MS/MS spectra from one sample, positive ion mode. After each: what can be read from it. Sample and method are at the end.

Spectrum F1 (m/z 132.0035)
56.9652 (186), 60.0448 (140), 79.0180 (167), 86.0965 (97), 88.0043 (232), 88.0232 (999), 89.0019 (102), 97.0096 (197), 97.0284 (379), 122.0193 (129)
No formula scored well. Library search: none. Eluted at 3.8 min.

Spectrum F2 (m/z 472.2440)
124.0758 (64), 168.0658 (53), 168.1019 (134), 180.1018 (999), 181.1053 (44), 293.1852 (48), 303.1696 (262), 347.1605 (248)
Formula candidates: C25H34N3O6+ (93% of fragment height). Top candidate: [M+H]+ of C25H33N3O6. Assuming C25H34N3O6+: assigned ions: 347.1605 C18H23N2O5+, 303.1696 C17H23N2O3+, 293.1852 C16H25N2O3+, 180.1018 C10H14NO2+, 168.1019 C9H14NO2+, 168.0658 C8H10NO3+, 124.0758 C7H10NO+. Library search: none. Eluted at 3.8 min.

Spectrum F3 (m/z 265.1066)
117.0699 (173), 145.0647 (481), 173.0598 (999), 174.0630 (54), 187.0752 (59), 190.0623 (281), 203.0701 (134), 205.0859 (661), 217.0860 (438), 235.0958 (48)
Tentatively COc1cc(C2OCC3C(O)OCC23)cc(OC)c1O or a related isomer (C14H18O6, [M+H-H2O]+). Estimated probability 0.50. Eluted at 3.8 min.
Candidates, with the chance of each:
- COc1cc(C2OCC3C(O)OCC23)cc(OC)c1O as [M+H-H2O]+ 0.49
- COC(=O)C=CC=Cc1cc(OC)c(O)c(OC)c1 as [M+H]+ 0.06
- something else 0.45
Peak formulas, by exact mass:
- 235.0958 = C13H15O4+ loss of CH2O
- 217.0860 = C13H13O3+ loss of CH4O2
- 205.0859 = C12H13O3+ loss of C2H4O2
- 203.0701 = C12H11O3+ loss of C2H6O2
- 190.0623 = C11H10O3+•
- 187.0752 = C12H11O2+ loss of C2H6O3
- 173.0598 = C11H9O2+ loss of C3H8O3
- 145.0647 = C10H9O+
- 117.0699 = C9H9+

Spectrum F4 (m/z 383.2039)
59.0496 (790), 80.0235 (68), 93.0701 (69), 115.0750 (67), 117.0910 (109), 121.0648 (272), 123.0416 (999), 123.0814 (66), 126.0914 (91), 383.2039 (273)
Best ion formula, uncertain: C18H32NaO7+. Another ion of the same compound would help confirm this. Estimated probability 0.63. Eluted at 3.8 min.
Peak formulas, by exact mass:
- 383.2039 = precursor
- 123.0814 = C8H11O+
- 123.0416 = C5H8NaO2+
- 121.0648 = C8H9O+
- 117.0910 = C6H13O2+
- 115.0750 = C6H11O2+
- 93.0701 = C7H9+
- 59.0496 = C3H7O+

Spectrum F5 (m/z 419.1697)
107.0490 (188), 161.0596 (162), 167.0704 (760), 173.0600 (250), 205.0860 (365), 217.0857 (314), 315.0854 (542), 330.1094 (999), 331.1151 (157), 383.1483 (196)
[M+H]+ of C22H26O8; probably syringaresinol, COc1cc(C2OCC3C(c4cc(OC)c(O)c(OC)c4)OCC23)cc(OC)c1O or a near isomer. Estimated probability 0.78. Eluted at 3.9 min.
Candidates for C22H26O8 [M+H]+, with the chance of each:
- syringaresinol, COc1cc(C2OCC3C(c4cc(OC)c(O)c(OC)c4)OCC23)cc(OC)c1O 0.47
- something else 0.53
Peak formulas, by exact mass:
- 383.1483 = C22H23O6+ loss of 2 H2O
- 330.1094 = C18H18O6+•
- 315.0854 = C17H15O6+
- 217.0857 = C13H13O3+
- 205.0860 = C12H13O3+
- 173.0600 = C11H9O2+
- 167.0704 = C9H11O3+
- 161.0596 = C10H9O2+
- 107.0490 = C7H7O+

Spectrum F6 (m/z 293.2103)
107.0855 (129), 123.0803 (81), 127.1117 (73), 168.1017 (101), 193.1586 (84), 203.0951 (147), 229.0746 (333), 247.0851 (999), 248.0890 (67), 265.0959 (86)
The ion is C18H29O3+. A better scan would help confirm this. Some main peaks are unassigned, so the spectrum may be mixed. Eluted at 3.9 min.

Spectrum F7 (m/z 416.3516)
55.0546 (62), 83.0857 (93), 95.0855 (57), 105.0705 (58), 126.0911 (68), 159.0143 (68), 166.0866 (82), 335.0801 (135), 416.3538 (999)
Best ion formula, uncertain: C27H46NO2+. Estimated probability 0.74. Eluted at 3.9 min.
Candidates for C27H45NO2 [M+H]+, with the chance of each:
- CC(C)CCCC(C)C1CCC2C3CCC4CC(=NO)C5OC5C4(C)C3CCC12C 0.13
- [(Z)-octadec-9-enyl] 4-(dimethylamino)benzoate, CCCCCCCCC=CCCCCCCCCOC(=O)c1ccc(N(C)C)cc1 0.04
- something else 0.83
Peak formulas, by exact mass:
- 416.3538 = precursor
- 166.0866 = C9H12NO2+
- 126.0911 = C7H12NO+
- 105.0705 = C8H9+
- 95.0855 = C7H11+
- 83.0857 = C6H11+
- 55.0546 = C4H7+

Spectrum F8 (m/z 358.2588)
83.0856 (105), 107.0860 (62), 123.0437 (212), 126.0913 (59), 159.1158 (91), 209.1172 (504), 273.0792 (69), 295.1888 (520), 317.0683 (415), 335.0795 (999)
Fragments with one fitting formula: 126.0913 C7H12NO+, 107.0860 C8H11+, 83.0856 C6H11+. No formula scored well. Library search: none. Eluted at 3.9 min.

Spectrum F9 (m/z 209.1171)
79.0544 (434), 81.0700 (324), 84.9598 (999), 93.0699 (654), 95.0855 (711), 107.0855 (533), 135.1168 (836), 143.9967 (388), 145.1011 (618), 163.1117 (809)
The ion is C12H17O3+. Estimated probability 1.00. Eluted at 3.9 min.
Peak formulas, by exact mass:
- 163.1117 = C11H15O+ loss of CH2O2
- 145.1011 = C11H13+ loss of CH2O2 + H2O
- 135.1168 = C10H15+ loss of C2H2O3
- 107.0855 = C8H11+
- 95.0855 = C7H11+
- 93.0699 = C7H9+
- 81.0700 = C6H9+
- 79.0544 = C6H7+

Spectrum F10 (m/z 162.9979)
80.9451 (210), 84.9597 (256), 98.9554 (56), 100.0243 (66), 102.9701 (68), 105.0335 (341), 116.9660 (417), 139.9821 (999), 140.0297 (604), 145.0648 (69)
Likely inorganic or metal-containing ion. A better scan would help confirm this. Estimated probability 0.78. Eluted at 4.0 min.

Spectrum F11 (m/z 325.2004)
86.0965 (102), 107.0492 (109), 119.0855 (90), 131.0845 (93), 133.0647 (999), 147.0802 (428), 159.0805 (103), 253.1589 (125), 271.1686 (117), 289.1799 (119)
Losses from the precursor: 2 H2O to 289.1799, 3 H2O to 271.1686. Fragments with one fitting formula: 119.0855 C9H11+, 107.0492 C7H7O+, 86.0965 C5H12N+. No formula scored well. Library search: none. Eluted at 4.0 min.

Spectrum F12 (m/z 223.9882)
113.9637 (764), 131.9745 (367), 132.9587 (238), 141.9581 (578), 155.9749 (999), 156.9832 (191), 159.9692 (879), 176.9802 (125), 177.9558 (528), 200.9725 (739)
Likely inorganic or metal-containing ion. Estimated probability 0.80. Eluted at 4.0 min.

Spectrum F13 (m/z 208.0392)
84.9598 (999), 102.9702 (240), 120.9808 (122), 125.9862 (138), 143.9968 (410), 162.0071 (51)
Probably not a sample metabolite as such: calcium adduct ion, CaC7H10N3O2+. Estimated probability 0.80. Eluted at 4.0 min.

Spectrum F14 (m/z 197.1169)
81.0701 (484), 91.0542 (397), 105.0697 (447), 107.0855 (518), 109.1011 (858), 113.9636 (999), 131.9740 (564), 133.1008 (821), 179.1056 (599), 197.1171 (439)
The ion is C11H17O3+. Estimated probability 0.96. Eluted at 4.0 min.
Peak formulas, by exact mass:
- 197.1171 = precursor
- 133.1008 = C10H13+ loss of CH2O2 + H2O
- 109.1011 = C8H13+ loss of C3H4O3
- 107.0855 = C8H11+ loss of C3H6O3
- 105.0697 = C8H9+ loss of C3H8O3
- 91.0542 = C7H7+
- 81.0701 = C6H9+

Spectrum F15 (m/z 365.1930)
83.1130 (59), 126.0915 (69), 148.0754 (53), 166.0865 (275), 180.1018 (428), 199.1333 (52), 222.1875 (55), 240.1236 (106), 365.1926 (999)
Fragments with one fitting formula: 126.0915 C7H12NO+. Formula candidates: C15H29N2O8+ (82% of fragment height). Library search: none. Eluted at 4.0 min.

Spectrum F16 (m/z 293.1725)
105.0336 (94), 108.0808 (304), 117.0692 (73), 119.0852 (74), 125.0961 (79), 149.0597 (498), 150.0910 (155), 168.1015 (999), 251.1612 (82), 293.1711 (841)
Fragments with one fitting formula: 125.0961 C8H13O+, 119.0852 C9H11+, 117.0692 C9H9+, 108.0808 C7H10N+. No formula scored well. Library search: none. Eluted at 4.0 min.

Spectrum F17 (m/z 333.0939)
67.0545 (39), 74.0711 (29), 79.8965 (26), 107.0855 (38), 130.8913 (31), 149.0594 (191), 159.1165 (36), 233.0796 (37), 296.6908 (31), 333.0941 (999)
Best ion formula, uncertain: C15H18NaO7+. Estimated probability 0.55. Eluted at 4.1 min.
Peak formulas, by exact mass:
- 333.0941 = precursor
- 233.0796 = C11H14NaO4+
- 159.1165 = C12H15+
- 149.0594 = C9H9O2+
- 107.0855 = C8H11+
- 67.0545 = C5H7+

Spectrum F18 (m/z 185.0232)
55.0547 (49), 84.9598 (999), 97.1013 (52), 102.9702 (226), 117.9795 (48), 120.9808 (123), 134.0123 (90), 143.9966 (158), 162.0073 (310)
Probably not a sample metabolite as such: calcium adduct ion, CaC5H9N2O3+. Estimated probability 0.93. Eluted at 4.1 min.

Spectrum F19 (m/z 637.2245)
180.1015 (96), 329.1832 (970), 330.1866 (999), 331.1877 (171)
Formula candidates: C29H37N2O14+ (97% of fragment height). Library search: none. Eluted at 4.1 min.

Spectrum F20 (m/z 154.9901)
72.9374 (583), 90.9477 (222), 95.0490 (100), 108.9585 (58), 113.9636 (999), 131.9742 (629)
Likely inorganic or metal-containing ion. Estimated probability 0.80. Eluted at 4.1 min.

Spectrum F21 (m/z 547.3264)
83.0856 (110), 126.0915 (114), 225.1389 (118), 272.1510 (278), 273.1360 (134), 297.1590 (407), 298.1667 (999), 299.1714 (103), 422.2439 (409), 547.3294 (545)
Fragments with one fitting formula: 126.0915 C7H12NO+, 83.0856 C6H11+. No formula scored well. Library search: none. Eluted at 4.1 min.

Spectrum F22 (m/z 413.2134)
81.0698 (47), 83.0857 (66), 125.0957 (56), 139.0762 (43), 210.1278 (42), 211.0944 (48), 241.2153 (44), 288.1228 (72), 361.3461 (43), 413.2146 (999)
C19H34NaO8+; most likely C19H34O8 as [M+Na]+. No structure assigned. A better scan would help confirm this. Estimated probability 0.77. Eluted at 4.1 min.
Peak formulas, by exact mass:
- 413.2146 = precursor
- 241.2153 = C15H29O2+
- 211.0944 = C9H16NaO4+
- 139.0762 = C8H11O2+
- 125.0957 = C8H13O+
- 83.0857 = C6H11+
- 81.0698 = C6H9+

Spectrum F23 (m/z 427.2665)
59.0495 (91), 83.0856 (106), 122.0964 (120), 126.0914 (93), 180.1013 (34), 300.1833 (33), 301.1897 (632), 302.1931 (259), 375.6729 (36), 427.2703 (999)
Fragments with one fitting formula: 126.0914 C7H12NO+, 122.0964 C8H12N+, 83.0856 C6H11+, 59.0495 C3H7O+. No formula scored well. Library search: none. Eluted at 4.1 min.

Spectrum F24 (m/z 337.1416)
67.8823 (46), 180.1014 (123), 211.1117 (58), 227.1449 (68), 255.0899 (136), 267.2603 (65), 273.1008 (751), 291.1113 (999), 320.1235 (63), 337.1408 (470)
The ion is C19H22NaO4+. Another ion of the same compound would help confirm this. Some main peaks are unassigned, so the spectrum may be mixed. Eluted at 4.1 min.

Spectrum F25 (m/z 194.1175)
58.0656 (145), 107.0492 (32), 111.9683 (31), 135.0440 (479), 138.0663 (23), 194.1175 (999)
Tentatively (4-carboxyphenyl)methyl-trimethylazanium, C[N+](C)(C)Cc1ccc(C(=O)O)cc1 or a related isomer (C11H16NO2, [M]+). Estimated probability 0.52. Eluted at 4.2 min.
Candidates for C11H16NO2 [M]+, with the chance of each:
- (4-carboxyphenyl)methyl-trimethylazanium, C[N+](C)(C)Cc1ccc(C(=O)O)cc1 0.49
- (3-carboxyphenyl)methyl-trimethylazanium, C[N+](C)(C)Cc1cccc(C(=O)O)c1 0.06
- something else 0.45
Peak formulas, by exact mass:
- 194.1175 = precursor
- 135.0440 = C8H7O2+ loss of C3H9N
- 107.0492 = C7H7O+ loss of C4H9NO
- 58.0656 = C3H8N+

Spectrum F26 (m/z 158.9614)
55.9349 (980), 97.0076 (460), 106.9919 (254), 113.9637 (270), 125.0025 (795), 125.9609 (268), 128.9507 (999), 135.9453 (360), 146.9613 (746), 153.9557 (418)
Likely inorganic or metal-containing ion. Estimated probability 0.80. Eluted at 4.2 min.

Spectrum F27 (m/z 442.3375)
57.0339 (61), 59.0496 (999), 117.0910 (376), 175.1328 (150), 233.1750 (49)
[M+NH4]+ of C21H44O8, probably PPG (7), CC(O)COC(C)COC(C)COC(C)COC(C)COC(C)COC(C)CO. Estimated probability 0.86. Eluted at 4.2 min.
Candidates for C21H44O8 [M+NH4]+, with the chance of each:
- PPG (7), CC(O)COC(C)COC(C)COC(C)COC(C)COC(C)COC(C)CO 0.86
- CC(O)COCC(C)OCC(C)OCC(C)OCC(C)OCC(C)OCC(C)O 0.03
- something else 0.11
Peak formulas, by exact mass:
- 233.1750 = C12H25O4+
- 175.1328 = C9H19O3+
- 117.0910 = C6H13O2+
- 59.0496 = C3H7O+
- 57.0339 = C3H5O+

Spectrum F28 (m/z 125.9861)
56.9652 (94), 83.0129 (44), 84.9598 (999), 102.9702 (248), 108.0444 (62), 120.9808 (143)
Probably not a sample metabolite as such: calcium adduct ion, CaC3H4NO2+. Estimated probability 0.65. Eluted at 4.2 min.

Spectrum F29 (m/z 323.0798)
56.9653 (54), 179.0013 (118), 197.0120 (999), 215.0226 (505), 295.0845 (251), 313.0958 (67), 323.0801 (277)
Likely metal adduct ion. Estimated probability 0.71. Eluted at 4.2 min.

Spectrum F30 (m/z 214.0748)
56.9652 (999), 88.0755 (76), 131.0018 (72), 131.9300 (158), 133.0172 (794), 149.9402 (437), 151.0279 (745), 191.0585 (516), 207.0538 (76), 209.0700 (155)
Probably not a sample metabolite as such: calcium adduct ion, CaC8H16NO3+. Estimated probability 0.81. Eluted at 4.2 min.

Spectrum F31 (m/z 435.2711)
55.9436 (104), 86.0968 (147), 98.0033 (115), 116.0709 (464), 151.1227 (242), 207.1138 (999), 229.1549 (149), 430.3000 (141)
Fragments with one fitting formula: 151.1227 C9H15N2+, 116.0709 C5H10NO2+, 86.0968 C5H12N+. Formula candidates: C20H39N2O8+ (74% of fragment height). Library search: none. Eluted at 4.2 min.

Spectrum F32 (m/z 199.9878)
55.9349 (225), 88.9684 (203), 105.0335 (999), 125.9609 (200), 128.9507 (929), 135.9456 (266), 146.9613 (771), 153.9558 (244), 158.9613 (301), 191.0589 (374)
Probably not a sample metabolite as such: iron adduct ion, FeC5H8N2O3+. Estimated probability 0.96. Eluted at 4.2 min.

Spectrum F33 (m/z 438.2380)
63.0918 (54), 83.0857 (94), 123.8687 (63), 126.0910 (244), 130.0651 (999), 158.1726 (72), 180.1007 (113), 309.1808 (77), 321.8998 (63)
C25H32N3O4+; most likely C25H31N3O4 as [M+H]+. No structure assigned. Estimated probability 0.72. Eluted at 4.2 min.
Peak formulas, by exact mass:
- 309.1808 = C16H25N2O4+
- 130.0651 = C9H8N+
- 126.0910 = C7H12NO+
- 83.0857 = C6H11+

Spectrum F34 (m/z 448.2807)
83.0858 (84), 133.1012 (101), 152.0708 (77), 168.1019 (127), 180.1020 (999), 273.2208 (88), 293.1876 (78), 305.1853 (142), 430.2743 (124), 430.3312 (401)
Best ion formula, uncertain: C24H38N3O5+. Estimated probability 0.61. Eluted at 4.3 min.
Peak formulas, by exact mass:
- 305.1853 = C17H25N2O3+
- 273.2208 = C19H29O+
- 180.1020 = C10H14NO2+
- 168.1019 = C9H14NO2+
- 152.0708 = C8H10NO2+
- 133.1012 = C10H13+
- 83.0858 = C6H11+

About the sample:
Species: Homo sapiens
MS platform: Q Exactive
Dose: 10 mg feces
Material: feces
Dilution factor: DF10
Method: C18 RP-UHPLC Q Exactive positive
Dataset: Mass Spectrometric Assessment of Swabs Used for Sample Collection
Keywords: Swab, metabolomics, GNPS, feces
